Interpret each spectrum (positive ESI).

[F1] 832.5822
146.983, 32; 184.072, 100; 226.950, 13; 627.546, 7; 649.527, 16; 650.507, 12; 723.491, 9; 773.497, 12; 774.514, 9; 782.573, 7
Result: C48H83NO8P+; most likely C48H82NO8P as [M+H]+. No structure assigned. RT 8.2 min.
Peak assignments: m/z 782.573 C44H81NO8P+ (C4H2 lost); m/z 723.491 C41H72O8P+ (C7H11N lost); m/z 184.072 C5H15NO4P+; m/z 146.983 C4H4O4P+

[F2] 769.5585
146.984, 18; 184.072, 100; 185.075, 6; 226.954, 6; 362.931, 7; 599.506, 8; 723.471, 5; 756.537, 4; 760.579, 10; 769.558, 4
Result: The ion is C43H79NO8P+. What was isolated is the M+1 isotope of that ion. RT 8.5 min.

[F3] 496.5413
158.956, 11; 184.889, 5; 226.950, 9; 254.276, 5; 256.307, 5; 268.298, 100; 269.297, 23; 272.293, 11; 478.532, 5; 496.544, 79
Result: Formula candidates: C33H70NO+ (37% of fragment height). If right, neutral C33H69NO, [M+H]+. Under C33H70NO+: assigned ions: 478.532 C33H68N+, 272.293 C17H38NO+, 268.298 C18H38N+. RT 8.5 min.

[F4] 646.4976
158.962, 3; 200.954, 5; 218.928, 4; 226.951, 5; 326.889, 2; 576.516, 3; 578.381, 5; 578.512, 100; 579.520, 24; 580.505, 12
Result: Likely inorganic or metal-containing ion. RT 9.0 min.

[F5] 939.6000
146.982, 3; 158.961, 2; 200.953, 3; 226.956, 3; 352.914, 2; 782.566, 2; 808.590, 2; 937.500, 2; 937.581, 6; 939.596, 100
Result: Ion formula probably C51H88O13P+. A better scan would help confirm this. RT 8.6 min.

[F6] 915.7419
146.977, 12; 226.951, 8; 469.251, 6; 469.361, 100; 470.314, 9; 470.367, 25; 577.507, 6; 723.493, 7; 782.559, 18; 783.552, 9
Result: Ion formula probably C58H100NaO6+. A better scan would help confirm this. RT 8.8 min.
Peak assignments: m/z 469.361 C29H50NaO3+
Possible structures for C29H50O3 [2M+Na]+ (probability): Tocopherylquinone, CC1=C(C)C(=O)C(CCC(C)(O)CCCC(C)CCCC(C)CCCC(C)C)=C(C)C1=O: 0.30; other: 0.70

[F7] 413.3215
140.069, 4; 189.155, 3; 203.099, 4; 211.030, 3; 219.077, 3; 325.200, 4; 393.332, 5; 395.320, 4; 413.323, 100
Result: Ion formula probably C28H43O2+. What was isolated is the M+2 isotope of that ion. RT 7.2 min.

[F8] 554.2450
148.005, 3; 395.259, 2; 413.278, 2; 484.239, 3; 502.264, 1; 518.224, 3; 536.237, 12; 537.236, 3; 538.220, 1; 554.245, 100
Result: Ion formula probably C29H36N3O8+. A better scan would help confirm this. RT 4.3 min.
Peak assignments: m/z 554.245 C29H36N3O8+ precursor; m/z 538.220 C28H32N3O8+ (CH4 lost); m/z 536.237 C29H34N3O7+ (H2O lost); m/z 518.224 C29H32N3O6+ (2 H2O lost); m/z 484.239 C26H34N3O6+ (C3H2O2 lost); m/z 395.259 C26H35O3+ (C3HN3O5 lost)

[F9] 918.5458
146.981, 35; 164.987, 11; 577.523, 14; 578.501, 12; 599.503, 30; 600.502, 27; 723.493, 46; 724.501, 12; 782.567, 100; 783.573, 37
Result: Ion formula probably C48H82NNaO12P+. Another ion of the same compound would help confirm this. RT 8.4 min.
Peak assignments: m/z 577.523 C37H69O4+; m/z 146.981 C2H5NaO4P+

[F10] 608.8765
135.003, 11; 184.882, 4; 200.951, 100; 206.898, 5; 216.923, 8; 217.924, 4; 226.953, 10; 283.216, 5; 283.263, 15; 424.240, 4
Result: Likely inorganic or metal-containing ion. RT 8.9 min.

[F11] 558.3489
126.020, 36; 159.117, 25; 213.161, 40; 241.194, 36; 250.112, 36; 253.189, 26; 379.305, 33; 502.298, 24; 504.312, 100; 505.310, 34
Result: The ion is C29H52NO7S+. A better scan would help confirm this. RT 4.9 min.
Peak assignments: m/z 504.312 C29H46NO4S+ (3 H2O lost); m/z 250.112 C10H20NO4S+; m/z 241.194 C18H25+; m/z 159.117 C12H15+; m/z 126.020 C2H8NO3S+
Possible structures for C29H51NO7S [M+H]+ (probability): CC(CCCC(C)C1CCC2C3C(O)CC4CC(O)CCC4(C)C3CC(O)C12C)C(=O)NCCS(=O)(=O)O: 0.18; CC(CCCC(C)C1CCC2C3C(O)CC4CC(O)CC(O)C4(C)C3CCC12C)C(=O)NCCS(=O)(=O)O: 0.06; other: 0.76

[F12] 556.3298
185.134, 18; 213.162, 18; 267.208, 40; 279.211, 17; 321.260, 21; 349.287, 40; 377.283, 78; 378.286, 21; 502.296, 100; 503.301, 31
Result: C29H50NO7S+; most likely C29H49NO7S as [M+H]+. No structure assigned. RT 4.8 min.
Peak assignments: m/z 502.296 C29H44NO4S+ (3 H2O lost); m/z 377.283 C27H37O+ (C2H13NO6S lost); m/z 349.287 C26H37+; m/z 321.260 C21H37S+; m/z 279.211 C21H27+; m/z 267.208 C20H27+; m/z 213.162 C16H21+; m/z 185.134 C11H21S+
Possible structures for C29H49NO7S [M+H]+ (probability): CC(=CCCC(C)C1CCC2C3C(O)CC4CC(O)CCC4(C)C3CC(O)C12C)C(=O)NCCS(=O)(=O)O (in silico): 0.12; other: 0.88

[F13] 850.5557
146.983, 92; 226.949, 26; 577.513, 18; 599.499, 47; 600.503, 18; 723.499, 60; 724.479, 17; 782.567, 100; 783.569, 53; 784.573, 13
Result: Ion formula probably C45H82NNaO10P+. Another ion of the same compound would help confirm this. RT 8.7 min.

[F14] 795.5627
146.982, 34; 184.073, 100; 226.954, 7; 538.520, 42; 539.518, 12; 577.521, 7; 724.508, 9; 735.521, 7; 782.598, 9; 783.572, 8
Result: C44H80N2O8P+; most likely C44H76NO8P as [M+NH4]+. No structure assigned. RT 7.9 min.
Peak assignments: m/z 724.508 C44H71NO5P+ (H9NO3 lost); m/z 538.520 C34H68NO3+; m/z 184.073 C5H15NO4P+

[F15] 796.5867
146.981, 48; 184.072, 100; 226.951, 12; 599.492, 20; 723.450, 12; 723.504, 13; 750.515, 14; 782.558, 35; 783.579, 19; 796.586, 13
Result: Ion formula probably C45H83NO8P+. RT 8.5 min.
Peak assignments: m/z 796.586 C45H83NO8P+ precursor; m/z 184.072 C5H15NO4P+

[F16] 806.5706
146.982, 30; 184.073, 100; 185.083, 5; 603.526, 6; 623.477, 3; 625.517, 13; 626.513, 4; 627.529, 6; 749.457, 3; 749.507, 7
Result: C46H81NO8P+; most likely C46H80NO8P as [M+H]+. No structure assigned. RT 7.9 min.
Peak assignments: m/z 749.507 C43H74O8P+ (C3H7N lost); m/z 184.073 C5H15NO4P+

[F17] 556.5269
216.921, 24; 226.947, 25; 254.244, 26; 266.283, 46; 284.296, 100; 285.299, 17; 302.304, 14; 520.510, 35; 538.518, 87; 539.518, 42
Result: Likely the lipid Cer 34:0;O3 (C34H69NO4, [M+H]+). RT 9.0 min.
Peak assignments: m/z 538.518 C34H68NO3+ (H2O lost); m/z 520.510 C34H66NO2+ (2 H2O lost); m/z 302.304 C18H40NO2+; m/z 284.296 C18H38NO+; m/z 266.283 C18H36N+

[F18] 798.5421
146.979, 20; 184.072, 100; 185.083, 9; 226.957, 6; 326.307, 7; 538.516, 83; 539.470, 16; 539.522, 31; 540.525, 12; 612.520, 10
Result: Likely the lipid PI-Cer 34:0;O3 (C40H80NO12P, [M+H]+). RT 7.4 min.
Peak assignments: m/z 612.520 C36H70NO6+ (C4H11O6P lost); m/z 538.516 C34H68NO3+; m/z 326.307 C20H40NO2+; m/z 184.072 C5H15NO4P+

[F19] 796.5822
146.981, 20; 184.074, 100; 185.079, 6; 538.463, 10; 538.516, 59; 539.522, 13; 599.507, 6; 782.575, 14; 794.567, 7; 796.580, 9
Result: Ion formula probably C45H83NO8P+. RT 7.9 min.
Peak assignments: m/z 796.580 C45H83NO8P+ precursor; m/z 782.575 C44H81NO8P+ (CH2 lost); m/z 599.507 C39H67O4+ (C6H16NO4P lost); m/z 538.516 C34H68NO3+

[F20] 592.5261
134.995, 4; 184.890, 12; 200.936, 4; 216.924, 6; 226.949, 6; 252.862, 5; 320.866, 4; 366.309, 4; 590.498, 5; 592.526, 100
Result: The ion is C37H70NO4+. A better scan would help confirm this. RT 9.2 min.

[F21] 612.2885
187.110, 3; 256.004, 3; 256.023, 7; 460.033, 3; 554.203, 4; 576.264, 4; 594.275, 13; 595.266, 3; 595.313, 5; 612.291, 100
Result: Ion formula probably C29H51KNO8S+. Another ion of the same compound would help confirm this. RT 4.4 min.

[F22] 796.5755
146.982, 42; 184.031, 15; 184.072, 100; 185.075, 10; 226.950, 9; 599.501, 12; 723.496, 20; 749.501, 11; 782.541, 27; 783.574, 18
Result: The ion is C45H83NO8P+. A better scan would help confirm this. RT 8.6 min.
Peak assignments: m/z 723.496 C41H72O8P+ (C4H11N lost); m/z 599.501 C39H67O4+ (C6H16NO4P lost); m/z 184.072 C5H15NO4P+

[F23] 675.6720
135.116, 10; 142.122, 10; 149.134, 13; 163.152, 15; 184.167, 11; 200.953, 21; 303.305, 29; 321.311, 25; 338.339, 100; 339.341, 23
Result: Tentatively the lipid FA 22:1 amide (C22H43NO, [2M+H]+). Another ion of the same compound would help confirm this. RT 8.3 min.
Peak assignments: m/z 338.339 C22H44NO+; m/z 303.305 C22H39+; m/z 142.122 C8H16NO+; m/z 135.116 C10H15+

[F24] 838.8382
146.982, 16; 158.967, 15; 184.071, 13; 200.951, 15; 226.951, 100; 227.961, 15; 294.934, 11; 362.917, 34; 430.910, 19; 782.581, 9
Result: Probably not a sample metabolite as such: salt cluster ion, C12H8O20F6Na11+. A better scan would help confirm this. RT 9.2 min.

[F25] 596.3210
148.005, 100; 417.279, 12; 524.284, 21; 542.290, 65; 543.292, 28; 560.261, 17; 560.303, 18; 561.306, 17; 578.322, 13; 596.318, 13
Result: C29H51NNaO8S+; most likely C29H51NO8S as [M+Na]+. No structure assigned. RT 4.4 min.
Possible structures for C29H51NO8S [M+Na]+ (probability): CC(CCC(O)C(C)C(=O)NCCS(=O)(=O)O)C1CCC2C3C(O)CC4CC(O)CCC4(C)C3CC(O)C12C: 0.10; other: 0.90

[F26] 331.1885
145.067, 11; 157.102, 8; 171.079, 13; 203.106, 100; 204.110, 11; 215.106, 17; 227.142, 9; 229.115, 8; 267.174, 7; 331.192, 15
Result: [M+H]+ of C20H26O4; best candidate, uncertain: 15-Hydroxy-7-oxodehydroabietic acid, CC(C)(O)c1ccc2c(c1)C(=O)CC1C(C)(C(=O)O)CCCC21C. RT 4.6 min.
Peak assignments: m/z 331.192 C20H27O4+ precursor; m/z 267.174 C19H23O+ (CH2O2 + H2O lost); m/z 227.142 C16H19O+ (C4H8O3 lost); m/z 215.106 C14H15O2+ (C6H12O2 lost); m/z 203.106 C13H15O2+ (C7H12O2 lost); m/z 171.079 C12H11O+ (C8H16O3 lost); m/z 157.102 C12H13+ (C8H14O4 lost)
Possible structures for C20H26O4 [M+H]+ (probability): 15-Hydroxy-7-oxodehydroabietic acid, CC(C)(O)c1ccc2c(c1)C(=O)CC1C(C)(C(=O)O)CCCC21C: 0.59; other: 0.41

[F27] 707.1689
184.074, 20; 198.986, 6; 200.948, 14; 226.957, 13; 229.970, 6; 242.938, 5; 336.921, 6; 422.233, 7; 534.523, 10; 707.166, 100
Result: Likely siloxane background ion. A better scan would help confirm this. RT 8.6 min.

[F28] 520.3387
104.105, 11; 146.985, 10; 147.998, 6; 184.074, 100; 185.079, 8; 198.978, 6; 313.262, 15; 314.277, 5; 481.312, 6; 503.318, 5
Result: Tentatively the lipid LPC 18:2 (C26H50NO7P, [M+H]+). RT 5.8 min.
Peak assignments: m/z 198.978 C7H4O5P+; m/z 146.985 C4H4O4P+

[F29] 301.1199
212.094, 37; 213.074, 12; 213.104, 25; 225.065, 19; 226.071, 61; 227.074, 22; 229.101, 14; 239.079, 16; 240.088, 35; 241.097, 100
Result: Ion formula probably C16H17N2O4+. A better scan would help confirm this. RT 3.7 min.
Peak assignments: m/z 241.097 C14H13N2O2+ (C2H4O2 lost); m/z 239.079 C14H11N2O2+ (C2H6O2 lost); m/z 225.065 C13H9N2O2+ (C3H8O2 lost)

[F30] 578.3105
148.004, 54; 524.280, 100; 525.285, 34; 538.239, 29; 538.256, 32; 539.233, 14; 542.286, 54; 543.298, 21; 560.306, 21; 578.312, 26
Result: C29H49NNaO7S+; most likely C29H49NO7S as [M+Na]+. No structure assigned. RT 4.8 min.
Peak assignments: m/z 578.312 C29H49NNaO7S+ precursor; m/z 560.306 C29H47NNaO6S+ (H2O lost); m/z 148.004 C2H7NNaO3S+
Possible structures for C29H49NO7S [M+Na]+ (probability): CC(=CCCC(C)C1CCC2C3C(O)CC4CC(O)CCC4(C)C3CC(O)C12C)C(=O)NCCS(=O)(=O)O (in silico): 0.14; other: 0.86

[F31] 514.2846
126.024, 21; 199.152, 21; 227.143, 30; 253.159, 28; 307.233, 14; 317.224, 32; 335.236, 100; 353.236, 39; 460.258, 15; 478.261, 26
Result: C26H44NO7S+; most likely C26H43NO7S as [M+H]+. No structure assigned. RT 4.0 min.
Peak assignments: m/z 478.261 C26H40NO5S+ (2 H2O lost); m/z 353.236 C17H37O5S+ (C9H7NO2 lost); m/z 335.236 C24H31O+ (C2H13NO6S lost); m/z 317.224 C24H29+ (C2H15NO7S lost); m/z 227.143 C16H19O+; m/z 199.152 C12H23S+
Possible structures for C26H43NO7S [M+H]+ (probability): 7-oxo-taurodeoxycholate, CC(CCC(=O)NCCS(=O)(=O)O)C1CCC2C3C(=O)CC4CC(O)CCC4(C)C3CC(O)C12C: 0.40; other: 0.60

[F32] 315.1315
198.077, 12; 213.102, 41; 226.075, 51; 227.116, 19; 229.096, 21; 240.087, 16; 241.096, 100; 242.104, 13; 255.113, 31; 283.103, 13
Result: C17H19N2O4+; most likely C17H18N2O4 as [M+H]+. No structure assigned. RT 4.2 min.
Peak assignments: m/z 255.113 C15H15N2O2+ (C2H4O2 lost); m/z 241.096 C14H13N2O2+ (C3H6O2 lost); m/z 229.096 C13H13N2O2+ (C4H6O2 lost); m/z 227.116 C14H15N2O+ (C3H4O3 lost); m/z 213.102 C13H13N2O+ (C4H6O3 lost); m/z 198.077 C9H12NO4+ (C8H7N lost)

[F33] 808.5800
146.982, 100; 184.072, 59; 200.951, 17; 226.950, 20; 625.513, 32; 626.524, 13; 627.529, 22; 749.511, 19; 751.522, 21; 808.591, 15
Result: The ion is C46H83NO8P+. Likely class: Glycerophospholipids. RT 8.9 min.
Peak assignments: m/z 808.591 C46H83NO8P+ precursor; m/z 751.522 C43H76O8P+ (C3H7N lost); m/z 749.511 C43H74O8P+ (C3H9N lost); m/z 184.072 C5H15NO4P+

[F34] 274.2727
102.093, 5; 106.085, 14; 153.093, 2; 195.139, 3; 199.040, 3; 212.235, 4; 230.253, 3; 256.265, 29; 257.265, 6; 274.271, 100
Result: The ion is C16H36NO2+. A better scan would help confirm this. RT 4.8 min.
Peak assignments: m/z 274.271 C16H36NO2+ precursor; m/z 256.265 C16H34NO+ (H2O lost); m/z 106.085 C4H12NO2+ (C12H24 lost)
Possible structures (probability): Palmitic acid, CCCCCCCCCCCCCCCC(=O)O as [M+NH4]+: 0.27; Lauryldiethanolamine, CCCCCCCCCCCCN(CCO)CCO as [M+H]+: 0.07; other: 0.66

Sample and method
MS platform: maXis
Method: positive mode LC-MS/MS, maXis
Run type: blank
Project: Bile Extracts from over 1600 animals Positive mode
